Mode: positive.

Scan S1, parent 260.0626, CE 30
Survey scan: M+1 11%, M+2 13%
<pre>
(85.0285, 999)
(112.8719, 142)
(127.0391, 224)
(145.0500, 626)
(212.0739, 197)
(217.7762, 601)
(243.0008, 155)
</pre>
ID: Fragments with one fitting formula: 127.0391 C6H7O3+, 85.0285 C4H5O2+. Retention time: 2.9 min.

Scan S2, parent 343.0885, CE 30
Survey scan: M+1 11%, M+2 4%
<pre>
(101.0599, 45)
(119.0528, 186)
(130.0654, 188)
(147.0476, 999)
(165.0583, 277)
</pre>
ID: Fragments with one fitting formula: 130.0654 C9H8N+. Tentative formulas, best first: C15H20ClN2O3S+ (score 0.13, explains 100%). Retention time: 2.9 min.

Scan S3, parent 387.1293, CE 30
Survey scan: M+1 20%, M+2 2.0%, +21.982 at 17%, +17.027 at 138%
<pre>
(69.0336, 52) C4H5O+
(85.0284, 53) C4H5O2+
(127.0394, 57) C6H7O3+
(135.1171, 55) C10H15+
(147.0442, 63) C9H7O2+
(149.0964, 52) C10H13O+
(161.1326, 83) C12H17+
(175.0391, 259) C10H7O3+
(189.1278, 94) C13H17O+ (C4H6O9 lost)
(207.0655, 999) C11H11O4+ (C6H12O6 lost)
(207.1376, 102) C13H19O2+ (C4H4O8 lost)
(224.0688, 91)
(225.0728, 197)
(369.1190, 56) C17H21O9+ (H2O lost)
</pre>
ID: Tentatively Sinapoylhexoside, COc1cc(C=CC(=O)OC2OC(CO)C(O)C(O)C2O)cc(OC)c1O or a related isomer (C17H22O10, [M+H]+). Retention time: 2.9 min.
Possible structures for C17H22O10 [M+H]+ (probability): Sinapoylhexoside, COc1cc(C=CC(=O)OC2OC(CO)C(O)C(O)C2O)cc(OC)c1O, p=0.25; Sinapic acid O-glucoside, COc1cc(C=CC(=O)O)cc(OC)c1OC1OC(CO)C(O)C(O)C1O, p=0.05; none of these, p=0.70

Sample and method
Sample origin: Arabidopsis thaliana
Instrument: Thermo Q Exactive HF hybrid Orbitrap
Run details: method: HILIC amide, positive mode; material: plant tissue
Data set: Arabidopsis Nit1 knockout metabolomics
